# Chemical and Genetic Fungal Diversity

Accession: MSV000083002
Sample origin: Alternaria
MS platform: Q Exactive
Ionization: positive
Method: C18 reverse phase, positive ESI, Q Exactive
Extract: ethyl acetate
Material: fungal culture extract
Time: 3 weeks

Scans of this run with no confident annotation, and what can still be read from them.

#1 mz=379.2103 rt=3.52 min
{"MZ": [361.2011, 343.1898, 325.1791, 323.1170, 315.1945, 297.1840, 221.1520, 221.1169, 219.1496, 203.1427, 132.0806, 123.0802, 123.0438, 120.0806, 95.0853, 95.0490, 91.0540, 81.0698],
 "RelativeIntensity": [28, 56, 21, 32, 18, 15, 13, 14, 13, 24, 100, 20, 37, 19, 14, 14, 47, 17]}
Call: Neutral losses: 2 H2O to 343.1898, 3 H2O to 325.1791, CH2O2 + H2O to 315.1945. Fragments with one fitting formula: 132.0806 C9H10N+, 123.0802 C8H11O+, 123.0438 C7H7O2+, 120.0806 C8H10N+, 95.0853 C7H11+, 95.0490 C6H7O+, 91.0540 C7H7+, 81.0698 C6H9+. Commonly read as 120.0806 (phenylalanine immonium), 91.0540 (benzyl or tropylium), though other structures fit. Formula: undetermined. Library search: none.

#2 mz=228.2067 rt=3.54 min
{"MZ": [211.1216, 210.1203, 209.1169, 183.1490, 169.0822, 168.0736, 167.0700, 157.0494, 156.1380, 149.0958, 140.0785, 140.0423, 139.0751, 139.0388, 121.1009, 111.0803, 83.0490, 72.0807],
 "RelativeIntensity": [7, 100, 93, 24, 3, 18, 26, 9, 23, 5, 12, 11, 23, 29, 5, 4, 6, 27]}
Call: The ion is C12H26N3O+. A better scan would help confirm this. Much of the strong signal is not assigned to this ion.

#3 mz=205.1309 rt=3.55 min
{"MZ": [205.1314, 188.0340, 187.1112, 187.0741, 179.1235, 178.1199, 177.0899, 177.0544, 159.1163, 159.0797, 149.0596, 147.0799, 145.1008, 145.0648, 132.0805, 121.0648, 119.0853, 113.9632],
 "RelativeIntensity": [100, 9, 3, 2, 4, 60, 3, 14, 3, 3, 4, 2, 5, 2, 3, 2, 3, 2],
 "annotation": ["C10H18N2NaO+ precursor", "", "", "", "", "C9H17NNaO+ loss of HCN", "", "", "", "", "", "", "", "", "C9H10N+ loss of CH8NNaO", "", "C9H11+ loss of CH7N2NaO", ""]}
Call: Tentative composition C10H18N2NaO+. A better scan would help confirm this. Estimated probability 0.81.

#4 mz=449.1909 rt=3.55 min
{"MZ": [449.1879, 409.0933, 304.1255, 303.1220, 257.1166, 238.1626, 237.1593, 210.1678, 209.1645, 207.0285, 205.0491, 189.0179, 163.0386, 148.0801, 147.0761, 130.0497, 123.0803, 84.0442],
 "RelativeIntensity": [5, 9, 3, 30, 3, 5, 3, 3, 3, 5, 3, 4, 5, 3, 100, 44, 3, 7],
 "annotation": ["C22H29N2O8+ precursor", "", "", "C17H19O5+", "", "", "", "", "", "C10H7O5+", "", "", "C9H7O3+", "", "C5H11N2O3+", "C5H8NO3+", "", "C4H6NO+"]}
Call: Likely formula C22H28N2O8 ([M+H]+, ion C22H29N2O8+). Likely class: Carboxylic acids and derivatives. Estimated probability 0.83.

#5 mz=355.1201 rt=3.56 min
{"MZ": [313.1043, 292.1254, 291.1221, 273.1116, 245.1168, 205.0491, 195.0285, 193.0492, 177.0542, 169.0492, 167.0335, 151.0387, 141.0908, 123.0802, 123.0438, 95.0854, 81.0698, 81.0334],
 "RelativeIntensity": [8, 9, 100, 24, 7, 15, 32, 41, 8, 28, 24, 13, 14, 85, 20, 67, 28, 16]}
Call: Likely calcium adduct ion: CaC11H27N2O6S+. Estimated probability 0.52.

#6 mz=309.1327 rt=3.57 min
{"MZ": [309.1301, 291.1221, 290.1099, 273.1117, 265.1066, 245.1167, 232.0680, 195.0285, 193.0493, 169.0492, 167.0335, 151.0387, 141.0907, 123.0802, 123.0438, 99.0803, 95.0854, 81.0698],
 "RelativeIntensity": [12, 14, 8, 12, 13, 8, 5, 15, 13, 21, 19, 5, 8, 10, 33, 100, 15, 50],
 "annotation": ["C16H21O6+ precursor", "C16H19O5+ loss of H2O", "", "C16H17O4+ loss of 2 H2O", "C14H17O5+ loss of C2H4O", "C15H17O3+ loss of CH2O2 + H2O", "", "C9H7O5+", "C10H9O4+", "C8H9O4+", "C8H7O4+", "C8H7O3+", "C8H13O2+", "C8H11O+", "C7H7O2+", "C6H11O+", "C7H11+", "C6H9+"]}
Call: Tentatively 11-Hydroxycurvularin, CC1CCCC(O)CC(=O)c2c(O)cc(O)cc2CC(=O)O1 (C16H20O6, [M+H]+). Estimated probability 0.67.
Chance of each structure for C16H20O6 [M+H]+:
11-Hydroxycurvularin, CC1CCCC(O)CC(=O)c2c(O)cc(O)cc2CC(=O)O1: 67%
Curvulone C, CC1CCCC(CC(=O)c2c(O)cc(O)cc2CC(=O)O)O1: 9%
Sumalactone D, CC(O)C1CCCCC(=O)c2c(O)cc(O)cc2CC(=O)O1: 4%
not listed: 20%

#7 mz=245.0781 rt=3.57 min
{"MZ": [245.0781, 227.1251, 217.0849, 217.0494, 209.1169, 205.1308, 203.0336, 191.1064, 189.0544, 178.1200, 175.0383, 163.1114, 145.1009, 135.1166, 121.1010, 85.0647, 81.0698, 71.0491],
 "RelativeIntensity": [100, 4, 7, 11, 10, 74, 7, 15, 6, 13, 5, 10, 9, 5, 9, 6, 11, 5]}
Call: Tentative composition C12H14NaO4+.

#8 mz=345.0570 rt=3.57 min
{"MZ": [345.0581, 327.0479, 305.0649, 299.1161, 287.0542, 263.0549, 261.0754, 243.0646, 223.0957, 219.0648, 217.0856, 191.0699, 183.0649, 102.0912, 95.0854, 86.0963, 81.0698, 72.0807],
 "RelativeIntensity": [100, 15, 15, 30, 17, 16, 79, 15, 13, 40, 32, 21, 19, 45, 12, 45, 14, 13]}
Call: Fragments with one fitting formula: 102.0912 C5H12NO+, 95.0854 C7H11+, 86.0963 C5H12N+, 81.0698 C6H9+, 72.0807 C4H10N+. Commonly read as 86.0963 (leucine or isoleucine immonium), though other structures fit. Formula: undetermined. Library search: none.

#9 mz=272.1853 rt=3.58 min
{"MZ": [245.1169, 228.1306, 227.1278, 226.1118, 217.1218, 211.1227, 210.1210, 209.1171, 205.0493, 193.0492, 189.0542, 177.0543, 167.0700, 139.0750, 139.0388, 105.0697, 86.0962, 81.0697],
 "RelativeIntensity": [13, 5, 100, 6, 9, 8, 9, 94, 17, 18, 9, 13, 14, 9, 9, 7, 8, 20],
 "annotation": ["", "", "C12H19O4+ loss of C2H7N", "", "", "", "", "C12H17O3+ loss of C2H9NO", "", "", "", "", "", "C8H11O2+", "C7H7O3+", "C8H9+", "", "C6H9+"]}
Call: Likely formula C14H22O4 ([M+NH4]+, ion C14H26NO4+). A better scan would help confirm this. Estimated probability 0.91.

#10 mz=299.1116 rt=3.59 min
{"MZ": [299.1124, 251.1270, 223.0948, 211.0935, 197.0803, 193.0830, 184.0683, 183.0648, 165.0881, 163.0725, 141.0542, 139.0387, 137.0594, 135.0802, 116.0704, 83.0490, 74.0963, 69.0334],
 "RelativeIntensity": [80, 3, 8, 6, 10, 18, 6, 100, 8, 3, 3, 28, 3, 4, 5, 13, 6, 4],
 "annotation": ["C14H19O7+ precursor", "", "", "", "C10H13O4+", "", "", "C9H11O4+", "", "", "", "C7H7O3+", "", "C9H11O+", "", "C5H7O+", "", ""]}
Call: Tentative composition C14H19O7+. Estimated probability 0.63.

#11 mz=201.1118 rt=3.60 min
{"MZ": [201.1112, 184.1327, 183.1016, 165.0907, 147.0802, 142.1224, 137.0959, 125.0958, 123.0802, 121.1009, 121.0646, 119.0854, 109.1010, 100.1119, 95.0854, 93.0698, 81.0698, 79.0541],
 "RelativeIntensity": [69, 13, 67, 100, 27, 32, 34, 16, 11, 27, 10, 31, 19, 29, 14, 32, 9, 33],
 "annotation": ["C10H17O4+ precursor", "", "C10H15O3+ loss of H2O", "C10H13O2+ loss of 2 H2O", "C10H11O+ loss of 3 H2O", "", "C9H13O+ loss of CH2O2 + H2O", "C8H13O+ loss of C2H4O3", "C8H11O+ loss of C2H6O3", "C9H13+ loss of CH4O4", "C8H9O+ loss of C2H8O3", "C9H11+ loss of CH6O4", "C8H13+ loss of C2H4O4", "", "C7H11+", "C7H9+", "C6H9+", "C6H7+"]}
Call: Likely formula C10H16O4 ([M+H]+, ion C10H17O4+). Estimated probability 0.90.

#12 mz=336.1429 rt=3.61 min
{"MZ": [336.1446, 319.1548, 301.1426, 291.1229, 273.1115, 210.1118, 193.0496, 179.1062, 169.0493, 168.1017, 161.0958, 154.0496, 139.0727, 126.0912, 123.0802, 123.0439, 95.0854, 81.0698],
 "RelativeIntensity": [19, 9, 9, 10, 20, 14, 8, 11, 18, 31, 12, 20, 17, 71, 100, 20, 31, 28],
 "annotation": ["C17H22NO6+ precursor", "", "", "C16H19O5+ loss of CH3NO", "C16H17O4+ loss of CH5NO2", "C11H16NO3+", "C10H9O4+", "C11H15O2+", "C8H9O4+", "C9H14NO2+", "C11H13O+", "C7H8NO3+", "", "C7H12NO+", "C8H11O+", "C7H7O2+", "C7H11+", "C6H9+"]}
Call: Likely formula C17H21NO6 ([M+H]+, ion C17H22NO6+). Estimated probability 0.87.
Chance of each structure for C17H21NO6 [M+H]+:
CC1CCCC(NC=O)CC(=O)c2c(O)cc(O)cc2CC(=O)O1 (in silico): 22%
not listed: 78%

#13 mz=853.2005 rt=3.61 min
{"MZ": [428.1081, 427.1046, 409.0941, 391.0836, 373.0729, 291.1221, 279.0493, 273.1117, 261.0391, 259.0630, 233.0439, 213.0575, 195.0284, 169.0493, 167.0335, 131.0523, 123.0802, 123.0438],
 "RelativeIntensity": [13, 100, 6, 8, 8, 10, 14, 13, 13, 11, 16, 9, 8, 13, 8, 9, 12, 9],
 "annotation": ["", "C19H23O9S+", "C19H21O8S+", "C19H19O7S+", "C19H17O6S+", "", "", "C16H17O4+", "", "C11H15O5S+", "", "C10H13O3S+", "", "C8H9O4+", "C8H7O4+", "C6H11OS+", "C8H11O+", "C7H7O2+"]}
Call: Tentative composition C38H45O18S2+. Estimated probability 0.60.

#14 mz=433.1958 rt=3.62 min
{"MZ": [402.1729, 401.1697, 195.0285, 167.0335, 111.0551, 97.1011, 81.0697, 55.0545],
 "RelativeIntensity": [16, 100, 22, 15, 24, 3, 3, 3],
 "annotation": ["", "C21H25N2O6+ loss of CH4O", "C9H7O5+", "C8H7O4+", "C5H7N2O+", "", "", ""]}
Call: Likely formula C22H28N2O7 ([M+H]+, ion C22H29N2O7+). Estimated probability 0.86.

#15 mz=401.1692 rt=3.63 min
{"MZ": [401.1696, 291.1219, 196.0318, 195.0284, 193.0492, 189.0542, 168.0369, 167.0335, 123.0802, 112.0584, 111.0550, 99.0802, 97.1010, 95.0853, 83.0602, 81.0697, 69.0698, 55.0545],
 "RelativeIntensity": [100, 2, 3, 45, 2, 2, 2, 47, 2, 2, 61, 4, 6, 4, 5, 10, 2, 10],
 "annotation": ["C21H25N2O6+ precursor", "", "", "C9H7O5+", "", "", "", "C8H7O4+", "", "", "C5H7N2O+", "C6H11O+", "C7H13+", "C7H11+", "C4H7N2+", "C6H9+", "", "C4H7+"]}
Call: Likely formula C21H24N2O6 ([M+H]+, ion C21H25N2O6+). A better scan would help confirm this. Estimated probability 0.72.

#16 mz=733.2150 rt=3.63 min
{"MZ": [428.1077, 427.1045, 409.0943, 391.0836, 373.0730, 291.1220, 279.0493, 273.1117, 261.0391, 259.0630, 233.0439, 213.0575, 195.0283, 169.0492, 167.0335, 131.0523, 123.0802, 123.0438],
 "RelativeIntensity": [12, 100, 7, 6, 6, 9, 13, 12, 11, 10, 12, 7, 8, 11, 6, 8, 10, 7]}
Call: Fragments with one fitting formula: 169.0492 C8H9O4+, 123.0802 C8H11O+, 123.0438 C7H7O2+. Formula: undetermined. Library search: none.

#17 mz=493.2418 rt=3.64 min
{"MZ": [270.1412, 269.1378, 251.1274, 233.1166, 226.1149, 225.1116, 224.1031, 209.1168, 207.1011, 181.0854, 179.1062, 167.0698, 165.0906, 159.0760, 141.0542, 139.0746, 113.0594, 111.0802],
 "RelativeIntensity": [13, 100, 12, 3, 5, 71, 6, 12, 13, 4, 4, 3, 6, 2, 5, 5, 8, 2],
 "annotation": ["", "C14H21O5+", "C14H19O4+", "", "", "C12H17O4+", "", "C12H17O3+", "C12H15O3+", "", "C11H15O2+", "", "C10H13O2+", "", "C7H9O3+", "C8H11O2+", "C6H9O2+", ""]}
Call: Tentative composition C26H37O9+. Estimated probability 0.81.

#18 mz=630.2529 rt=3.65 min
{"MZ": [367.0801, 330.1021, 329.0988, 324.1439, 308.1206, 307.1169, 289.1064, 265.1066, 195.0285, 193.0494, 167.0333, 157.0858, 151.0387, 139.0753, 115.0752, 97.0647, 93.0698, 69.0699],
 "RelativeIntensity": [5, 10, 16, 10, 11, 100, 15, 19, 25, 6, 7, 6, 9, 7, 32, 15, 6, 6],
 "annotation": ["C20H15O7+", "C10H20NO11+", "", "C16H22NO6+", "", "C16H19O6+", "C16H17O5+", "C14H17O5+", "C9H7O5+", "C10H9O4+", "C8H7O4+", "C8H13O3+", "C8H7O3+", "C8H11O2+", "C6H11O2+", "C6H9O+", "C7H9+", "C5H9+"]}
Call: Tentative composition C32H40NO12+. Another ion of the same compound would help confirm this. Estimated probability 0.58.

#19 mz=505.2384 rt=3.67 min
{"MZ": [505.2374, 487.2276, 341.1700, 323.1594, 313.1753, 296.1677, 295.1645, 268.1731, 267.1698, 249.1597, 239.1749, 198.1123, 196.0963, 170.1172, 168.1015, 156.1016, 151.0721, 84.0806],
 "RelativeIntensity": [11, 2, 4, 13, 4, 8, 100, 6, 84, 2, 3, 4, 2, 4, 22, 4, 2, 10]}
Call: Fragments with one fitting formula: 84.0806 C5H10N+. Tentative formulas, best first: C23H41N2O6S2+ 0.18. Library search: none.

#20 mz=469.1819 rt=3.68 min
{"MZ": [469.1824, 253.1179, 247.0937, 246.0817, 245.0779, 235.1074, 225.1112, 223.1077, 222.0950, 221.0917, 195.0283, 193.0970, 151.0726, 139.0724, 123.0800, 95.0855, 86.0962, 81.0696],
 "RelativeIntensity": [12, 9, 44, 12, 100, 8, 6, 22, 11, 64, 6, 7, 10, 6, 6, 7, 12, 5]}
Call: Fragments with one fitting formula: 123.0800 C8H11O+, 95.0855 C7H11+, 86.0962 C5H12N+. Formula: undetermined. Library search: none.

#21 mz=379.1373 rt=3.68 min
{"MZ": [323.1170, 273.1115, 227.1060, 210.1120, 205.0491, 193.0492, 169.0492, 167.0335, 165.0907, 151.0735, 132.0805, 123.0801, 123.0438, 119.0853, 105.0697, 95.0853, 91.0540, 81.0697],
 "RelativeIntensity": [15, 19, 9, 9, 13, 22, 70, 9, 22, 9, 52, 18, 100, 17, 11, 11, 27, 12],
 "annotation": ["", "C16H17O4+", "C15H15O2+", "", "C11H9O4+", "C10H9O4+", "C8H9O4+", "C8H7O4+", "C10H13O2+", "", "", "C8H11O+", "C7H7O2+", "C9H11+", "C8H9+", "C7H11+", "C7H7+", "C6H9+"]}
Call: Tentative composition C19H23O8+. Estimated probability 0.58.

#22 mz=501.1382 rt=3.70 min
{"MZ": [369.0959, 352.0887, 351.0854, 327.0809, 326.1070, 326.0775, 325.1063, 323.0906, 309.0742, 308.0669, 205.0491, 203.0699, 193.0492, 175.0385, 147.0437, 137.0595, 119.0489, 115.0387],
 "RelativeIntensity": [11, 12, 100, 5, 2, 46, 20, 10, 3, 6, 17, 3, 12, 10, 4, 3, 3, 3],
 "annotation": ["C20H17O7+", "", "C20H15O6+", "", "", "C18H14O6+•", "C19H17O5+", "C19H15O5+", "", "", "C11H9O4+", "", "C10H9O4+", "C10H7O3+", "C9H7O2+", "", "", ""]}
Call: Likely formula C25H24O11 ([M+H]+, ion C25H25O11+). Estimated probability 0.75.

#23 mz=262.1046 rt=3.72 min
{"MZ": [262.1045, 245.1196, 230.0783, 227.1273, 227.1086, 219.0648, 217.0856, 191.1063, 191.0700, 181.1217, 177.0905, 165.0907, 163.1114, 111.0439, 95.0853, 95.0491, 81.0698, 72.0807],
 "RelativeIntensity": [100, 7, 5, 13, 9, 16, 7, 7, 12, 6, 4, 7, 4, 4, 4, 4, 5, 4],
 "annotation": ["C12H17NNaO4+ precursor", "", "C11H13NNaO3+ loss of CH4O", "", "", "", "", "C12H15O2+ loss of H2NNaO2", "C11H11O3+ loss of CH6NNaO", "C11H17O2+ loss of CNNaO2", "C11H13O2+ loss of CH4NNaO2", "C10H13O2+ loss of C2H4NNaO2", "C11H15O+ loss of CH2NNaO3", "C6H7O2+", "C7H11+", "C6H7O+", "C6H9+", "C4H10N+"]}
Call: Likely formula C12H17NO4 ([M+Na]+, ion C12H17NNaO4+). A better scan would help confirm this. Estimated probability 0.70.
Chance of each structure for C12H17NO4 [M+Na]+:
Dihydroisoflavipucine, Cc1cc2c(c(=O)[nH]1)OC(C(O)CC(C)C)O2: 12%
not listed: 88%

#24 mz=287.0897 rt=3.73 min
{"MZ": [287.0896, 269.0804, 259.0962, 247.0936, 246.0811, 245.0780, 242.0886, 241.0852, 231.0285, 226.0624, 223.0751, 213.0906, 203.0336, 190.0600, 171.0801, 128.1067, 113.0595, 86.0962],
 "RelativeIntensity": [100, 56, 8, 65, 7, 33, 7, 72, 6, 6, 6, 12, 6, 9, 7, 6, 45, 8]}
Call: Neutral losses: H2O to 269.0804, CH2O2 to 241.0852, C2H2O3 to 213.0906. Fragments with one fitting formula: 128.1067 C7H14NO+, 113.0595 C6H9O2+, 86.0962 C5H12N+. Formula: undetermined. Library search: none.

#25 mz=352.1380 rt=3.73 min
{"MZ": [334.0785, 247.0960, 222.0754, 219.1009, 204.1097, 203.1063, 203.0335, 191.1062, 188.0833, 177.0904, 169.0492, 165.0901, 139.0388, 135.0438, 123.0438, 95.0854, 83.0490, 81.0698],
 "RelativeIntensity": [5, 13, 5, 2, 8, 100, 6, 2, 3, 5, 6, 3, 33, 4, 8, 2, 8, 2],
 "annotation": ["", "C14H15O4+", "C11H12NO4+", "", "", "C13H15O2+", "C11H7O4+", "", "", "C11H13O2+", "C8H9O4+", "", "C7H7O3+", "C8H7O2+", "C7H7O2+", "", "C5H7O+", ""]}
Call: Tentative composition C17H22NO7+. Estimated probability 0.63.
